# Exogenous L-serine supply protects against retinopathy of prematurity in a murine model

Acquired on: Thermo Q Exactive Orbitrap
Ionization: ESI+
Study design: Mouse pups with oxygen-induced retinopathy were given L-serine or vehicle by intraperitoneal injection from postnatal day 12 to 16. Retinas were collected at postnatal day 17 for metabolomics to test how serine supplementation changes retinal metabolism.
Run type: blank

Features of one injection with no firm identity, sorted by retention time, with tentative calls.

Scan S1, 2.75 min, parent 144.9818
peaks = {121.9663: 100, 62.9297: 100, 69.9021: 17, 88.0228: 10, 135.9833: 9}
Reads as inorganic or metal-containing ion.

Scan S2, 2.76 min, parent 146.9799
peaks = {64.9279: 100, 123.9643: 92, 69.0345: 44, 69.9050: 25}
Reads as inorganic or metal-containing ion.

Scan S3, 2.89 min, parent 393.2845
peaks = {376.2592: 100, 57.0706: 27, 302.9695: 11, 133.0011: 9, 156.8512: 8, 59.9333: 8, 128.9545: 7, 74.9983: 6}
Best ion formula, uncertain: C21H37N4O3+.
Annotated peaks: 57.0706 C4H9+; 376.2592 C21H34N3O3+

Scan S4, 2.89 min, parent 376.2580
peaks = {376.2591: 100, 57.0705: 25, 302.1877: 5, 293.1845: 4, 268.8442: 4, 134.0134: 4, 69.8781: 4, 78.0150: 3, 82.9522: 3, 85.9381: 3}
Best ion formula, uncertain: C21H34N3O3+. Another ion of the same compound would help confirm this.
Annotated peaks: 57.0705 C4H9+; 376.2591 precursor

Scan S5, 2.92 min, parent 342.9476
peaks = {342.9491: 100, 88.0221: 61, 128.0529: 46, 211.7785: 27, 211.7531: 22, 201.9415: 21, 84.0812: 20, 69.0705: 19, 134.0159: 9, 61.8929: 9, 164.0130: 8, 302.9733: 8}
Formula: undetermined. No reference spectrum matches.

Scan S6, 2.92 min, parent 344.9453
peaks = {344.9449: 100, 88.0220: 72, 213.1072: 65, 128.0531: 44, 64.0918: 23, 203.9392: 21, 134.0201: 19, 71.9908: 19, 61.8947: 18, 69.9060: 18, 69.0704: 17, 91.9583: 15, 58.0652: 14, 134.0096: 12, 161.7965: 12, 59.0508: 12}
Formula: undetermined. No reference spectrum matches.

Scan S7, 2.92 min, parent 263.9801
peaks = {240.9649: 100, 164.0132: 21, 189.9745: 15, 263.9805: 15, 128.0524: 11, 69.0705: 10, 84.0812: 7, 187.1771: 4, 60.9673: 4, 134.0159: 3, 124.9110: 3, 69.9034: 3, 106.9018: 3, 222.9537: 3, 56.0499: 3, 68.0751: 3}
Formula: undetermined. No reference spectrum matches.

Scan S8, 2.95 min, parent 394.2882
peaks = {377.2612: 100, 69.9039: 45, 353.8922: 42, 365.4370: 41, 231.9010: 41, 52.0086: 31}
Best ion formula, uncertain: C21H37N4O3+. What was isolated is the M+1 isotope of that ion.

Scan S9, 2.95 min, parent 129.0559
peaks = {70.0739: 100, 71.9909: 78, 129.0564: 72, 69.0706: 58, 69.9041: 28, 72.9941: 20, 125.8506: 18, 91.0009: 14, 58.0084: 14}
The ion is C6H10NS+. What was isolated is the M+1 isotope of that ion.

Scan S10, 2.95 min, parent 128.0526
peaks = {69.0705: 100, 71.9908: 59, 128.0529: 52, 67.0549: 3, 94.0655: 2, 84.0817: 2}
The ion is C6H10NS+. Likely class: Isothiocyanates.
Annotated peaks: 69.0705 C5H9+; 71.9908 C2H2NS+; 128.0529 precursor

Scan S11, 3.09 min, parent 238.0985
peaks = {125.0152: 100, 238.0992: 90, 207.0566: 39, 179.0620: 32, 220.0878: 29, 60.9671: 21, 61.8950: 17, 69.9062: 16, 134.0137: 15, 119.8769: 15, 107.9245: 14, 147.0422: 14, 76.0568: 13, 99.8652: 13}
The ion is C13H17ClNO+. Likely class: Benzene and substituted derivatives. A better scan would help confirm this.
Annotated peaks: 125.0152 C7H6Cl+; 179.0620 C11H12Cl+; 207.0566 C12H12ClO+; 238.0992 precursor

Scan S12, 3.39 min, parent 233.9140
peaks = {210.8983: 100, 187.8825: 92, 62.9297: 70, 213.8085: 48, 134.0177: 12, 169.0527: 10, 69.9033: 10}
Reads as inorganic or metal-containing ion.

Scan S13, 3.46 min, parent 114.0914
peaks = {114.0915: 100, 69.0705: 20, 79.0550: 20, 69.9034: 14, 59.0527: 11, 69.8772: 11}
Best ion formula, uncertain: C6H12NO+.
Annotated peaks: 69.0705 C5H9+; 79.0550 C6H7+; 114.0915 precursor

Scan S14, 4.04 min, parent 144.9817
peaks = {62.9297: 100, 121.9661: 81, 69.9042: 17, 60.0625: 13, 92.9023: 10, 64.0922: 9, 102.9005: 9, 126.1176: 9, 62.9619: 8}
Reads as inorganic or metal-containing ion.

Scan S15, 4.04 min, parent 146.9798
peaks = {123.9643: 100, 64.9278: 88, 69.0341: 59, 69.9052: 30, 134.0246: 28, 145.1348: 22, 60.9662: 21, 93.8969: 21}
Reads as inorganic or metal-containing ion.

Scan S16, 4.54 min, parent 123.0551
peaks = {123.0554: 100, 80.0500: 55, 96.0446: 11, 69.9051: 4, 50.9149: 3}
C6H7N2O+; most likely C6H6N2O as [M+H]+. No structure assigned.
Annotated peaks: 80.0500 C5H6N+; 96.0446 C5H6NO+; 123.0554 precursor
Chance of each structure for C6H6N2O [M+H]+: Nicotinamide, NC(=O)c1cccnc1, p=0.30; Isonicotinamide, NC(=O)c1ccncc1, p=0.26; not listed, p=0.44

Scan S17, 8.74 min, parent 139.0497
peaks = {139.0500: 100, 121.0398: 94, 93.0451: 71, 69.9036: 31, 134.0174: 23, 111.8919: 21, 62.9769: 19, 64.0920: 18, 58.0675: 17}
[M+H]+ of C6H6N2O2; best candidate, uncertain: Urocanic acid, O=C(O)C=Cc1cnc[nH]1.
Annotated peaks: 93.0451 C5H5N2+; 121.0398 C6H5N2O+; 139.0500 precursor
Chance of each structure for C6H6N2O2 [M+H]+: Urocanic acid, O=C(O)C=Cc1cnc[nH]1, p=0.55; 2-aminonicotinic acid, Nc1ncccc1C(=O)O, p=0.05; 4-aminonicotinic acid, Nc1ccncc1C(=O)O, p=0.04; not listed, p=0.36

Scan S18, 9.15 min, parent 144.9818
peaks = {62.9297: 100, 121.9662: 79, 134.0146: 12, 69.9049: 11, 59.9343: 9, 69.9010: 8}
Reads as inorganic or metal-containing ion.

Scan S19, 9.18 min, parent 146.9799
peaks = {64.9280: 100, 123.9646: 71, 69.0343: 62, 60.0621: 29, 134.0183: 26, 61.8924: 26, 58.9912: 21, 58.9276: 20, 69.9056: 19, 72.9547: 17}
Reads as inorganic or metal-containing ion.

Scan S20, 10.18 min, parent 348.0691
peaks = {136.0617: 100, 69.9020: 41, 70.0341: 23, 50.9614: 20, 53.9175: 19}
The ion is C10H15N5O7P+. Some main peaks are unassigned, so the spectrum may be mixed.

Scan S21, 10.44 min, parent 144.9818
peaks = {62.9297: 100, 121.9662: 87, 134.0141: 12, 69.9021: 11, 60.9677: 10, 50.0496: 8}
Reads as inorganic or metal-containing ion.

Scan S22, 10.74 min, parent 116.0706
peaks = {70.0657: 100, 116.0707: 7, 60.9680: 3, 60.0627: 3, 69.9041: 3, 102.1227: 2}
Best ion formula, uncertain: C5H10NO2+. Likely class: Carboxylic acids and derivatives.
Annotated peaks: 70.0657 C4H8N+; 116.0707 precursor
Chance of each structure for C5H9NO2 [M+H]+: Proline, O=C(O)C1CCCN1, p=0.32; not listed, p=0.68

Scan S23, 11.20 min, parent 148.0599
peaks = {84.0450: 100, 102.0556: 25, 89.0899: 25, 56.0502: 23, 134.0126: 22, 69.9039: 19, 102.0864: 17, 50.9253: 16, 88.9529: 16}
[M+H]+ of C5H9NO4; best candidate, uncertain: glutamic acid, NC(CCC(=O)O)C(=O)O. Likely class: Carboxylic acids and derivatives.
Annotated peaks: 56.0502 C3H6N+; 84.0450 C4H6NO+; 102.0556 C4H8NO2+
Chance of each structure for C5H9NO4 [M+H]+: glutamic acid, NC(CCC(=O)O)C(=O)O, p=0.55; 4-Hydroxyglutamate semialdehyde, NC(CC(O)C=O)C(=O)O, p=0.04; not listed, p=0.41

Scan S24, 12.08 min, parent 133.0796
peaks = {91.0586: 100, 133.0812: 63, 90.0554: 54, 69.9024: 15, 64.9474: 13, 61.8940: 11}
The ion is C4H10N3O2+. What was isolated is the M+1 isotope of that ion.

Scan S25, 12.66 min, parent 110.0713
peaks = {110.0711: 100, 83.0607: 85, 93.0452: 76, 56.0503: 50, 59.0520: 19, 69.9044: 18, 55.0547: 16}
C5H8N3+; most likely C5H7N3 as [M+H]+. No structure assigned.
Annotated peaks: 55.0547 C4H7+; 56.0503 C3H6N+; 83.0607 C4H7N2+; 93.0452 C5H5N2+; 110.0711 precursor
Chance of each structure for C5H7N3 [M+H]+: 2-(1H-imidazol-5-yl)ethenamine, NC=Cc1cnc[nH]1, p=0.07; 3,4-diaminopyridine, N=c1cc[nH]cc1N, p=0.04; not listed, p=0.89
